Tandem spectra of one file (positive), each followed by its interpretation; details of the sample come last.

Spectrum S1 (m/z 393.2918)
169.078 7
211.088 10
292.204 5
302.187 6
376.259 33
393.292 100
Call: Candidate ion formulas, none certain: C26H37N2O+, score 0.16. Elutes at 19.5 min.

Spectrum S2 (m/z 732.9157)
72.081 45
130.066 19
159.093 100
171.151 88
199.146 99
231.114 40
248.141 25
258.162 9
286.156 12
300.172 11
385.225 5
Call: Low-mass fragments fit 171.151 C9H19N2O+, 72.081 C4H10N+. Elutes at 11.3 min.

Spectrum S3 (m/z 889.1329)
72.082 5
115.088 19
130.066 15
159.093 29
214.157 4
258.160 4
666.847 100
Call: Low-mass fragments fit 115.088 C5H11N2O+, 72.082 C4H10N+. Elutes at 11.2 min.

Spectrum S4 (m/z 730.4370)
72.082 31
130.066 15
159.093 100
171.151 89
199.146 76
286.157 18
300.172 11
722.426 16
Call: Low-mass fragments fit 171.151 C9H19N2O+, 72.082 C4H10N+. Elutes at 11.3 min.

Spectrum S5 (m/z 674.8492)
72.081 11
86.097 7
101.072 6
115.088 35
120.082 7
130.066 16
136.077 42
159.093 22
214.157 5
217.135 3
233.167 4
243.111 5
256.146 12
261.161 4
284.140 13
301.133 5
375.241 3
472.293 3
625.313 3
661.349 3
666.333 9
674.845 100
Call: Low-mass fragments fit 115.088 C5H11N2O+, 101.072 C4H9N2O+, 86.097 C5H12N+, 72.081 C4H10N+. Commonly read as 86.097 (leucine or isoleucine immonium), though other structures fit. Elutes at 10.4 min.

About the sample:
Sample origin: Burkholderia cenocepacia
Instrument: impact II
Study design: Three clinical Burkholderia cenocepacia strains were grown in synthetic cystic fibrosis sputum medium (SCFM2) and LB, with or without trimethoprim, and harvested at 24 and 48 h. The study compares secondary metabolite production across medium, antibiotic and strain.
Preparation in this study: Cultures extracted by ethyl acetate liquid-liquid or C18 SPE; dried extracts in 80% MeOH; Kinetex C18 UHPLC, water/MeCN with formic acid, Bruker Impact II Qq-TOF, positive ESI, data-dependent MS/MS.
Time: 24 h
Strain: C5424
Extract: ethyl acetate liquid-liquid
Dose: 30 uM
Medium: SCFM2
Title: Burkholderia trimethoprim SCFM2vsLB
